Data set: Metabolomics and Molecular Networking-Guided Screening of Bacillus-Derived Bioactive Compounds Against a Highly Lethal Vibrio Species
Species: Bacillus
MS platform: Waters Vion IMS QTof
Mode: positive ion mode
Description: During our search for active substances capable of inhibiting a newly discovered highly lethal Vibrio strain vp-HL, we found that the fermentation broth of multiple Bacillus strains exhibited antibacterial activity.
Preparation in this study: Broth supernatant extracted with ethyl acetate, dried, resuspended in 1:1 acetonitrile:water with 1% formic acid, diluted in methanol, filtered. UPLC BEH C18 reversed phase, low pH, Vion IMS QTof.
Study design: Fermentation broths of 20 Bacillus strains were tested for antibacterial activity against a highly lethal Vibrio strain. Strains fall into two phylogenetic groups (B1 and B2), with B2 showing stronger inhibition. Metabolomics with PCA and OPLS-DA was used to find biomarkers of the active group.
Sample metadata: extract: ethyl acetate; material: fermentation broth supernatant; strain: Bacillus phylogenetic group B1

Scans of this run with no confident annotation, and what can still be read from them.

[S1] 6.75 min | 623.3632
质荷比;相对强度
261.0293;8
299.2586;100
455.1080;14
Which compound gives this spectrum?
Best ion formula, uncertain: C30H55O13+. (p = 0.83).
Assigned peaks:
299.2586: C18H35O3+
Structure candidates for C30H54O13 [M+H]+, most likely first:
17-hydroxyoctadec-9-enoic acid 17-O-sophoroside, CC(CCCCCCC=CCCCCCCCC(=O)O)OC1OC(CO)C(O)C(O)C1OC1OC(CO)C(O)C(O)C1O, p=0.20
18-hydroxyoctadec-9-enoic acid 18-O-sophoroside, O=C(O)CCCCCCCC=CCCCCCCCCOC1OC(CO)C(O)C(O)C1OC1OC(CO)C(O)C(O)C1O, p=0.08
other, p=0.72

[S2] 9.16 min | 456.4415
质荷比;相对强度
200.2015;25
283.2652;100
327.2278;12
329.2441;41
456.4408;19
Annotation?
Best ion formula, uncertain: C28H58NO3+. A better scan would help confirm this.

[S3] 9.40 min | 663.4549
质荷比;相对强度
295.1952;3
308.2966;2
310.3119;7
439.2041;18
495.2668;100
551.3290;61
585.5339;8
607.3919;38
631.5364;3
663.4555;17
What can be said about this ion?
Likely Tris(2,4-di-tert-butylphenyl)phosphate, CC(C)(C)c1ccc(OP(=O)(Oc2ccc(C(C)(C)C)cc2C(C)(C)C)Oc2ccc(C(C)(C)C)cc2C(C)(C)C)c(C(C)(C)C)c1 (C42H63O4P, [M+H]+). (p = 0.79).
Assigned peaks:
439.2041: C26H32O4P+
495.2668: C30H40O4P+
551.3290: C34H48O4P+
607.3919: C38H56O4P+
663.4555: precursor
Structure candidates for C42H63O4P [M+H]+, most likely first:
Tris(2,4-di-tert-butylphenyl)phosphate, CC(C)(C)c1ccc(OP(=O)(Oc2ccc(C(C)(C)C)cc2C(C)(C)C)Oc2ccc(C(C)(C)C)cc2C(C)(C)C)c(C(C)(C)C)c1, p=0.79
tris(3,5-ditert-butylphenyl) phosphate, CC(C)(C)c1cc(OP(=O)(Oc2cc(C(C)(C)C)cc(C(C)(C)C)c2)Oc2cc(C(C)(C)C)cc(C(C)(C)C)c2)cc(C(C)(C)C)c1, p=0.04
other, p=0.17

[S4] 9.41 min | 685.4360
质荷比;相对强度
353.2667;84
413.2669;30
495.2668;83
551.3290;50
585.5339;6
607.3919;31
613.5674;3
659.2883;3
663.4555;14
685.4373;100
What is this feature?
Best ion formula, uncertain: C42H63NaO4P+. A better scan would help confirm this. (p = 0.65).
Assigned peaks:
495.2668: C30H40O4P+
685.4373: precursor

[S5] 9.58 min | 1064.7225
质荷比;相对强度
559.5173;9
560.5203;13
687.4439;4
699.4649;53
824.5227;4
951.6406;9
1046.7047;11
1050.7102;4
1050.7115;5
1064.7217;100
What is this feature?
C55H98N7O13+; most likely C55H97N7O13 as [M+H]+. No structure assigned. (p = 0.74).
Assigned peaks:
824.5227: C43H74N3O12+
1050.7102: C54H96N7O13+
1050.7115: C54H96N7O13+
1064.7217: precursor

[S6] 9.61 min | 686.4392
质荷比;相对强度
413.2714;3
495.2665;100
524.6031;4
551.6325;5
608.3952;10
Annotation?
[M+Na]+ of C42H63O4P; a weak lead is Tris(2,4-di-tert-butylphenyl)phosphate, CC(C)(C)c1ccc(OP(=O)(Oc2ccc(C(C)(C)C)cc2C(C)(C)C)Oc2ccc(C(C)(C)C)cc2C(C)(C)C)c(C(C)(C)C)c1 or something close to it. The selected precursor is its M+1 isotope peak. (p = 0.58)

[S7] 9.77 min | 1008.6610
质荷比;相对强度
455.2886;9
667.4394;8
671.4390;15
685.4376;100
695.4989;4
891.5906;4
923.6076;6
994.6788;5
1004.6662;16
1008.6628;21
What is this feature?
Best ion formula, uncertain: C51H90N7O13+. (p = 0.57).
Assigned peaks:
923.6076: C47H83N6O12+
1008.6628: precursor

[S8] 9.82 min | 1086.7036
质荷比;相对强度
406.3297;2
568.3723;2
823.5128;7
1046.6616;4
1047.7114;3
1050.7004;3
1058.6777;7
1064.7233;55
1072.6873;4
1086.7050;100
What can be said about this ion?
Best ion formula, uncertain: C55H97N7NaO13+. This ion alone may not settle the call.

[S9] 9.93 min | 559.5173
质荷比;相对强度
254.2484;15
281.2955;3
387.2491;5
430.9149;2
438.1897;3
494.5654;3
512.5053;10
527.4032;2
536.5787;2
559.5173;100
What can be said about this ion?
Best ion formula, uncertain: C34H68N2NaO2+. This ion alone may not settle the call. (p = 0.76).
Assigned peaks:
254.2484: C16H32NO+
281.2955: C18H37N2+
559.5173: precursor

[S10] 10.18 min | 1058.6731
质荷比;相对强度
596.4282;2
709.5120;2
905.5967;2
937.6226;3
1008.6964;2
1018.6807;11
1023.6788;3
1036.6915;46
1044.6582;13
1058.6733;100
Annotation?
Best ion formula, uncertain: C53H93N7NaO13+.
